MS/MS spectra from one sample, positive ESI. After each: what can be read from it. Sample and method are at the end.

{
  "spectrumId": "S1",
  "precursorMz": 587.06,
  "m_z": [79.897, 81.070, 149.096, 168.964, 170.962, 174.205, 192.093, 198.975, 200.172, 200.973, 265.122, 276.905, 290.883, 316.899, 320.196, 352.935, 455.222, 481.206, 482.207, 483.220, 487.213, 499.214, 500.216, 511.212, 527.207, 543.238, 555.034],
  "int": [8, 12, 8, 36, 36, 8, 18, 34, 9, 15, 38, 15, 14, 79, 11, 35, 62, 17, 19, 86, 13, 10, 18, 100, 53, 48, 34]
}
Small ions: 149.096 C10H13O+, 81.070 C6H9+. It comes off at 11.5 min.

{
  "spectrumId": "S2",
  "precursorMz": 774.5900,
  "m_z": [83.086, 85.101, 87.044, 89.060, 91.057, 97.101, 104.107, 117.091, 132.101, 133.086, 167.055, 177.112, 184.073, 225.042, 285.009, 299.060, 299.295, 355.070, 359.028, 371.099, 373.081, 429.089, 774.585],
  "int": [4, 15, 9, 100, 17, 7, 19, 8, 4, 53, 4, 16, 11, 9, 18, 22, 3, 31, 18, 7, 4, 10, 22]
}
Small ions: 117.091 C6H13O2+, 104.107 C5H14NO+, 97.101 C7H13+, 89.060 C4H9O2+, 87.044 C4H7O2+, 85.101 C6H13+. Often a marker: 104.107 (choline), 89.060 (polyethylene glycol unit); isomers are possible. It comes off at 11.5 min.

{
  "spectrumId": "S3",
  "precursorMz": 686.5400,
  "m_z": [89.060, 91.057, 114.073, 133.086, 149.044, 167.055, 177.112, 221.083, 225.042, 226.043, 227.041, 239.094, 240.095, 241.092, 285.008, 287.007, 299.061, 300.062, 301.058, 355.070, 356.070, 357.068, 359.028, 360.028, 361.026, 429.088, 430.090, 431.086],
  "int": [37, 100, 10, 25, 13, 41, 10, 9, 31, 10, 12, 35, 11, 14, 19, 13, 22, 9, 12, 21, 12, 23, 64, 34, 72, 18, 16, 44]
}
Small ions: 149.044 C5H9O5+, 89.060 C4H9O2+. Often a marker: 89.060 (polyethylene glycol unit); isomers are possible. It comes off at 11.5 min.
